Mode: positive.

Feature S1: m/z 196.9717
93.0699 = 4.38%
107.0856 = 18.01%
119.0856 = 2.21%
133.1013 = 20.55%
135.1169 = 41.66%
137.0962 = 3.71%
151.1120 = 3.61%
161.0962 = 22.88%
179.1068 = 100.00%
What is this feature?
No confident match or formula. RT 719 s.

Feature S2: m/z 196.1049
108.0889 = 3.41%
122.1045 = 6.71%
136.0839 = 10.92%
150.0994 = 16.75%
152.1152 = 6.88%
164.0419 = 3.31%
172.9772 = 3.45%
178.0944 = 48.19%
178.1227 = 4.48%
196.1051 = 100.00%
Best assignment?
The ion is C11H15O3+. The selected precursor is its M+1 isotope peak. RT 772 s.

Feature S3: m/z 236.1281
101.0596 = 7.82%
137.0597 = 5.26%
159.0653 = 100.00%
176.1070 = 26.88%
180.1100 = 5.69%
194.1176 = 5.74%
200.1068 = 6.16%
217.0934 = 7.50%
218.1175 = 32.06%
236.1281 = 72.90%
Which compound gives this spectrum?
The ion is C13H18NO3+. Another ion of the same compound would help confirm this. RT 778 s.

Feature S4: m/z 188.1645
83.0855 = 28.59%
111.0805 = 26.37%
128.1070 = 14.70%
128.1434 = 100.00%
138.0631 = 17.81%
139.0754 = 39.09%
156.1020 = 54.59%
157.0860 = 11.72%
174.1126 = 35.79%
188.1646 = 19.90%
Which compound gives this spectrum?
C10H22NO2+; most likely C10H21NO2 as [M+H]+. No structure assigned. RT 727 s.

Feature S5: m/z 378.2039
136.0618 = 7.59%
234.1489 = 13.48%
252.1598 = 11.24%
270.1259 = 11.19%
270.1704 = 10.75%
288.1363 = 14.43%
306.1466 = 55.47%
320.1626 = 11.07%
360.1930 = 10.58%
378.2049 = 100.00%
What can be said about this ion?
Mass differences fit H2O to 360.1930. Low-mass fragments fit 136.0618 C5H6N5+. Formula candidates: C22H29NNaO3+ (score 0.09, explains 76%). RT 707 s.

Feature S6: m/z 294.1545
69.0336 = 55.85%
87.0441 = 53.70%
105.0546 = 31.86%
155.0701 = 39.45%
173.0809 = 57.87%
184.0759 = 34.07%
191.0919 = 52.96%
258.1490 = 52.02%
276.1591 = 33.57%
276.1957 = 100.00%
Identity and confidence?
Low-mass fragments fit 173.0809 C8H13O4+, 105.0546 C4H9O3+, 87.0441 C4H7O2+, 69.0336 C4H5O+. RT 764 s.

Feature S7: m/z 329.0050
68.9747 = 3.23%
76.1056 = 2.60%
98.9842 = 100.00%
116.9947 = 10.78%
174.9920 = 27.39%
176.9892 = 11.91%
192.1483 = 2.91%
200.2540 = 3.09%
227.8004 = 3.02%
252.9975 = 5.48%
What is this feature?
Tentative composition C9H19Cl3O4P+. The selected precursor is its M+2 isotope peak. Confidence 0.53. RT 662 s.

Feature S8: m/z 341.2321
67.0545 = 3.84%
91.0574 = 4.96%
109.1013 = 94.04% = C8H13+
127.1118 = 39.87% = C8H15O+
135.1171 = 8.17% = C10H15+
145.1226 = 23.29% = C8H17O2+
149.0963 = 8.62% = C10H13O+
161.0962 = 4.08% = C11H13O+
179.1068 = 20.87% = C11H15O2+
197.1174 = 100.00% = C11H17O3+
Which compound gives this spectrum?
C19H33O5+; most likely C19H32O5 as [M+H]+. No structure assigned. Confidence 0.73. RT 714 s.

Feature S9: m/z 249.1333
59.0494 = 79.25% = C3H7O+
111.0804 = 39.92% = C7H11O+
121.1012 = 65.67%
137.0600 = 52.10% = C8H9O2+
161.0961 = 61.77%
167.1067 = 78.17% = C10H15O2+
175.0966 = 91.16% = C8H15O4+
185.1174 = 50.88% = C10H17O3+
213.1123 = 100.00% = C11H17O4+
231.1228 = 58.50% = C11H19O5+
Annotation?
A weak lead: MG 8:1;O2, C11H20O6, [M+H]+. Confidence 0.51. RT 687 s.

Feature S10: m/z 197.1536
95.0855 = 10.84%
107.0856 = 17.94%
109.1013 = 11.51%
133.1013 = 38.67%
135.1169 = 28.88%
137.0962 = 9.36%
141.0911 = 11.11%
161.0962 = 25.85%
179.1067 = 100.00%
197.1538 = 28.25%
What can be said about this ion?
The ion is C12H21O2+. RT 709 s.

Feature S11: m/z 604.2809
83.0857 = 6.50% = C6H11+
91.9848 = 6.26%
145.0495 = 5.89% = C6H9O4+
157.0863 = 13.62% = C8H13O3+
189.1122 = 22.45% = C9H17O4+
231.1235 = 5.92% = C11H19O5+
245.1385 = 100.00% = C12H21O5+
263.1492 = 15.73% = C12H23O6+
314.3928 = 6.67%
377.0122 = 6.12%
Best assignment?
Tentative composition C24H46NO16+. Confidence 0.51. RT 713 s.

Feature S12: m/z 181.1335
107.0856 = 6.51% = C8H11+
121.1012 = 16.26%
123.0804 = 14.29% = C8H11O+
135.0804 = 5.67% = C9H11O+
135.1169 = 7.82%
140.1070 = 5.87% = C8H14NO+
149.0234 = 5.60%
163.1116 = 9.76%
164.0707 = 14.37%
181.1334 = 100.00% = C10H17N2O+ precursor
What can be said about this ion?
Tentative composition C10H17N2O+. Confidence 0.86. RT 759 s.

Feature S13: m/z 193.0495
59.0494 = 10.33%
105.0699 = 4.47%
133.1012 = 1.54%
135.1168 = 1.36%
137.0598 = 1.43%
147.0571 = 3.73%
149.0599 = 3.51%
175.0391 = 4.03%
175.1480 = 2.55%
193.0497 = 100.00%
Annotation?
C10H9O4+; most likely C10H8O4 as [M+H]+. No structure assigned. RT 668 s.

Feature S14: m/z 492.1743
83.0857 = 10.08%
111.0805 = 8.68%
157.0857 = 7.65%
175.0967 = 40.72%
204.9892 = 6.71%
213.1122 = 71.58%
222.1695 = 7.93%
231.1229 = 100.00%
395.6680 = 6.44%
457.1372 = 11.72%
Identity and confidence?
Mass differences fit H2O + NH3 to 457.1372. Low-mass fragments fit 157.0857 C8H13O3+, 111.0805 C7H11O+, 83.0857 C6H11+. Formula candidates: C17H34NO13S+ (score 0.13, explains 81%). RT 670 s.

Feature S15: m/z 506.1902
97.1012 = 4.26% = C7H13+
125.0961 = 14.03% = C8H13O+
171.1017 = 3.04%
189.1123 = 34.50% = C9H17O4+
227.1278 = 77.93% = C12H19O4+
245.1385 = 100.00% = C12H21O5+
263.1496 = 2.61%
325.0239 = 2.01%
471.1531 = 13.16% = C18H31O12S+
Annotation?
A weak lead: SQMG 9:1;O2, C18H32O13S, [M+NH4]+. Confidence 0.57. RT 768 s.

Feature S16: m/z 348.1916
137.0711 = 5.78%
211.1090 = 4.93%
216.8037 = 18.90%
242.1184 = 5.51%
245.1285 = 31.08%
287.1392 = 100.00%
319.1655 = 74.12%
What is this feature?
Formula candidates: C18H26N3O4+ (score 0.86, explains 82%). The first would be C18H25N3O4 as [M+H]+. If C18H26N3O4+: assigned ions: 319.1655 C17H23N2O4+, 287.1392 C16H19N2O3+, 245.1285 C14H17N2O2+, 242.1184 C15H16NO2+, 137.0711 C7H9N2O+. RT 663 s.

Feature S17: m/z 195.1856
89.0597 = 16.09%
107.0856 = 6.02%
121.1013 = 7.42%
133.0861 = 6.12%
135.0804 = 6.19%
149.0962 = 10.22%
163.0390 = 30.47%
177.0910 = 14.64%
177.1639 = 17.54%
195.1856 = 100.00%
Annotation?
Low-mass fragments fit 107.0856 C8H11+. RT 756 s.

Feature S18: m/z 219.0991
95.0856 = 5.51% = C7H11+
105.0699 = 3.31% = C8H9+
123.0805 = 27.86% = C8H11O+
141.0909 = 3.18% = C8H13O2+
151.0754 = 47.53% = C9H11O2+
155.1067 = 5.51% = C9H15O2+
169.0862 = 4.03% = C9H13O3+
183.1017 = 3.67% = C10H15O3+
187.0966 = 3.03%
219.0993 = 100.00% = C11H16NaO3+ precursor
What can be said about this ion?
C11H16NaO3+; most likely C11H16O3 as [M+Na]+. No structure assigned. Another ion of the same compound would help confirm this. Confidence 0.81. RT 751 s.

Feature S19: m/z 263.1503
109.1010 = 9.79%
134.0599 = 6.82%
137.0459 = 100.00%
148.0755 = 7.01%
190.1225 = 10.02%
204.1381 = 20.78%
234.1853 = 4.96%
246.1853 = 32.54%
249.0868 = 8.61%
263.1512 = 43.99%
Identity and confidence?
Low-mass fragments fit 148.0755 C9H10NO+, 137.0459 C5H5N4O+, 109.1010 C8H13+. RT 785 s.

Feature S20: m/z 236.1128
57.0339 = 3.99%
117.0547 = 3.49%
159.0653 = 100.00% = C7H11O4+
173.1176 = 3.12%
180.1101 = 2.23%
204.1382 = 6.35%
218.1178 = 3.04%
Identity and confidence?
Likely triacetin, CC(=O)OCC(COC(C)=O)OC(C)=O (C9H14O6, [M+NH4]+). Confidence 0.85. RT 756 s.
Structure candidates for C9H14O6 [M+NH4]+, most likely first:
triacetin, CC(=O)OCC(COC(C)=O)OC(C)=O: 0.85
other: 0.15

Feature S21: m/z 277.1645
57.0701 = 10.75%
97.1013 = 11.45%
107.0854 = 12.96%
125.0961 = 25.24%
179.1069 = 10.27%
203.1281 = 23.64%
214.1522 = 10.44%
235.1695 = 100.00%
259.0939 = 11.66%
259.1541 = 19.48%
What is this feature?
The ion is C13H25O6+. Another ion of the same compound would help confirm this. RT 772 s.

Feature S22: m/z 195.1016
89.0597 = 26.39%
107.0855 = 16.05% = C8H11+
111.0441 = 23.71% = C6H7O2+
121.1012 = 23.10%
135.0805 = 20.85% = C9H11O+
149.0962 = 41.24% = C10H13O+
163.0390 = 55.13%
177.0911 = 54.25% = C11H13O2+
177.1638 = 28.98%
195.1017 = 100.00% = C11H15O3+ precursor
Annotation?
The ion is C11H15O3+. Confidence 1.00. RT 784 s.

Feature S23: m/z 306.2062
109.1012 = 1.91%
137.0962 = 1.94%
149.9530 = 1.94%
162.0915 = 2.89% = C10H12NO+
211.1327 = 2.53% = C12H19O3+
215.2699 = 11.72%
239.1276 = 3.58%
271.1539 = 2.34%
288.1957 = 60.40% = C18H26NO2+
306.2061 = 100.00% = C18H28NO3+ precursor
Best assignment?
C18H28NO3+; most likely C18H27NO3 as [M+H]+. No structure assigned. Confidence 0.86. RT 748 s.
Structure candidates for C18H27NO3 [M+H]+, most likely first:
COc1cc2c(cc1O)CCN1CC(CC(C)C)C(O)CC21: 0.05
CC(C)CC1CN2CCc3cc(O)c(CO)cc3C2CC1O: 0.03
CC(C)CC1CN2CCc3cc(CO)c(O)cc3C2CC1O: 0.03
other: 0.89

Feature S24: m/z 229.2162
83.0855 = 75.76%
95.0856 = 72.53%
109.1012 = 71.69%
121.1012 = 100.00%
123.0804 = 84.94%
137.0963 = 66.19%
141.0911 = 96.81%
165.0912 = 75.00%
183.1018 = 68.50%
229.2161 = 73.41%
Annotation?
The ion is C14H29O2+. May be an in-source fragment. RT 676 s.

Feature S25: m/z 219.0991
95.0856 = 5.86% = C7H11+
101.0597 = 8.87% = C5H9O2+
105.0697 = 4.79% = C8H9+
123.0804 = 32.98% = C8H11O+
133.0646 = 4.22% = C9H9O+
151.0754 = 100.00% = C9H11O2+
156.1100 = 8.29%
169.0860 = 3.87%
183.1016 = 10.11% = C10H15O3+
219.0993 = 97.41% = C11H16NaO3+ precursor
Identity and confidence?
Likely Loliolide, CC1(C)CC(O)CC2(C)OC(=O)C=C12 (C11H16O3, [M+Na]+). Likely class: Benzofurans. Another ion of the same compound would help confirm this. Confidence 0.79. RT 717 s.

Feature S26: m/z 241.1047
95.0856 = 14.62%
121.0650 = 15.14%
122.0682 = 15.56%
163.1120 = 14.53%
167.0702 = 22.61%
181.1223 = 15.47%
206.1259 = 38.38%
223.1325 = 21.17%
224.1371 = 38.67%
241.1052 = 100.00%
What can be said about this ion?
The ion is C10H18NaO5+. Another ion of the same compound would help confirm this. RT 741 s.

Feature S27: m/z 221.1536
109.1012 = 34.94% = C8H13+
111.0805 = 47.44% = C7H11O+
137.0962 = 52.93% = C9H13O+
161.0711 = 59.47%
161.0962 = 79.88% = C11H13O+
165.0911 = 59.52% = C10H13O2+
175.1483 = 49.19% = C13H19+
189.0659 = 81.59%
193.1589 = 100.00% = C13H21O+
221.1538 = 93.41% = C14H21O2+ precursor
Which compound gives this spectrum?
C14H21O2+; most likely C14H20O2 as [M+H]+. No structure assigned. Confidence 0.85. RT 791 s.
Structure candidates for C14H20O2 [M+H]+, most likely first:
2,6-Di-tert-butyl-1,4-benzoquinone, CC(C)(C)C1=CC(=O)C=C(C(C)(C)C)C1=O: 0.16
3,5-Di-tert-butyl-o-benzoquinone, CC(C)(C)C1=CC(=O)C(=O)C(C(C)(C)C)=C1: 0.11
CC(C)=CC1OCC2=C1C(=O)CCC2(C)C: 0.05
CC1(C)CCCC2(C)C(=O)C(C=O)=CCC12: 0.04
CC1=CC(=CC(C)C)C(=O)C(C)(O)C12CC2: 0.04
other: 0.60

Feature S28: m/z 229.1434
83.0856 = 34.45% = C6H11+
95.0491 = 61.28% = C6H7O+
95.0855 = 41.43% = C7H11+
123.0441 = 74.17% = C7H7O2+
123.0805 = 39.82% = C8H11O+
141.0911 = 35.99% = C8H13O2+
141.1274 = 40.62% = C9H17O+
179.0703 = 100.00%
197.0809 = 55.62%
229.1433 = 68.16% = C12H21O4+ precursor
Which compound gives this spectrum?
C12H21O4+; most likely C12H20O4 as [M+H]+. No structure assigned. Confidence 0.96. RT 784 s.

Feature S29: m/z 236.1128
101.0597 = 11.21% = C5H9O2+
137.0597 = 5.40% = C8H9O2+
159.0652 = 100.00% = C7H11O4+
176.1070 = 46.85%
180.1099 = 6.49%
190.1228 = 5.97%
194.1177 = 7.76%
200.1065 = 5.31%
218.1176 = 55.12%
218.1895 = 5.11%
Which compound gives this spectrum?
Tentative composition C9H18NO6+. Confidence 0.87. RT 778 s.
Structure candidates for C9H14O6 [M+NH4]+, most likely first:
triacetin, CC(=O)OCC(COC(C)=O)OC(C)=O: 0.25
other: 0.75

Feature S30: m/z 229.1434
95.0855 = 39.17% = C7H11+
109.1013 = 45.12% = C8H13+
115.1231 = 100.00%
121.1012 = 93.73%
123.0805 = 42.62% = C8H11O+
137.0962 = 54.21% = C9H13O+
141.0910 = 63.93% = C8H13O2+
165.0913 = 38.89% = C10H13O2+
169.0861 = 57.66% = C9H13O3+
229.1436 = 53.21% = C12H21O4+ precursor
Best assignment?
C12H21O4+; most likely C12H20O4 as [M+H]+. No structure assigned. Confidence 0.90. RT 678 s.

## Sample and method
Source given for the study: environmental samples
Material: algae extract
Method: laboratory 24
Extract: PPL solid-phase extraction
Study: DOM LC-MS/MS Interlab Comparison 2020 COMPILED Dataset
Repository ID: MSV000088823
